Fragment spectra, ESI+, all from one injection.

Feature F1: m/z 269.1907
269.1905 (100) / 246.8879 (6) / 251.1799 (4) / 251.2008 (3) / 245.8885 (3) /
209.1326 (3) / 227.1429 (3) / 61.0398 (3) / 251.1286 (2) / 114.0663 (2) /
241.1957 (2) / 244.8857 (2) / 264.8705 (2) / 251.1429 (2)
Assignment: Tentative composition C19H25O+. This ion alone may not settle the call. CE 10.

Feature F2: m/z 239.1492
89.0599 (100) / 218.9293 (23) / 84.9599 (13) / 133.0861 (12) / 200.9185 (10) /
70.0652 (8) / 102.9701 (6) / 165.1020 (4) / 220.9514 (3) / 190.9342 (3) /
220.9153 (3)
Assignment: Tentatively pentaethylene glycol, OCCOCCOCCOCCOCCO or a related isomer (C10H22O6, [M+H]+). Estimated probability 0.57. CE 30.
Annotated peaks: 89.0599 C4H9O2+; 133.0861 C6H13O3+
Structure candidates for C10H22O6 [M+H]+, most likely first: pentaethylene glycol, OCCOCCOCCOCCOCCO: 43%; not listed: 57%

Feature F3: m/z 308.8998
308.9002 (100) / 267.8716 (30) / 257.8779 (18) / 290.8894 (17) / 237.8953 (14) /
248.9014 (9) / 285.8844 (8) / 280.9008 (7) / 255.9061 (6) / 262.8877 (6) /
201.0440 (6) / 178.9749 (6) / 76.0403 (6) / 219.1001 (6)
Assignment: Likely inorganic or metal-containing ion. Estimated probability 0.65. CE 20.

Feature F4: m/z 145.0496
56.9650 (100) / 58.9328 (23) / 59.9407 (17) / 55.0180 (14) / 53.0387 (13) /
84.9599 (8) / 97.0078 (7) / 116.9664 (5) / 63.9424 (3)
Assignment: Tentative composition C6H9O4+. Some main peaks are unassigned, so the spectrum may be mixed. CE 80.

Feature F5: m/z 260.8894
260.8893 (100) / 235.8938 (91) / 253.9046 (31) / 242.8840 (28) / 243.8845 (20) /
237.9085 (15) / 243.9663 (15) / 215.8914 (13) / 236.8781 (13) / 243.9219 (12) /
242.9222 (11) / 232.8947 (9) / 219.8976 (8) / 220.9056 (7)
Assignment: Likely inorganic or metal-containing ion. Estimated probability 0.65. CE 10.

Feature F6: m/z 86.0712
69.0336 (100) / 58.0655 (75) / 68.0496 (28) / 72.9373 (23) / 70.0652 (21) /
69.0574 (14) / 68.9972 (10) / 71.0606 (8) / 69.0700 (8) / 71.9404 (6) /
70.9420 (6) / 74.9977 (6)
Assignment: Low-mass fragments fit 71.0606 C3H7N2+, 69.0700 C5H9+, 58.0655 C3H8N+. CE 40.

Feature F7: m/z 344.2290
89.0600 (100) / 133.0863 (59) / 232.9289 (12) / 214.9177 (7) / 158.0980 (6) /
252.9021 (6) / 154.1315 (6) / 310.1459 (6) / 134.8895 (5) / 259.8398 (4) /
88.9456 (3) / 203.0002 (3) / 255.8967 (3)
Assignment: [M+NH4]+ of C14H30O8, probably heptaethylene glycol, OCCOCCOCCOCCOCCOCCOCCO. This scan alone may not settle the call. Estimated probability 0.79. CE 30.
Annotated peaks: 89.0600 C4H9O2+; 133.0863 C6H13O3+
Structure candidates for C14H30O8 [M+NH4]+, most likely first: heptaethylene glycol, OCCOCCOCCOCCOCCOCCOCCO: 79%; not listed: 21%

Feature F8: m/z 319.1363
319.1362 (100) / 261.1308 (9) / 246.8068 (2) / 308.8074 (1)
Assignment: Tentative composition C12H24NaO8+. Estimated probability 0.71. CE 25.
Annotated peaks: 261.1308 C10H22NaO6+ (loss of C2H2O2); 319.1362 C12H24NaO8+ precursor

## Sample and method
Source given for the study: Homo sapiens
Title: Recurrent unidentified spectra of human urine (consensus spectra)
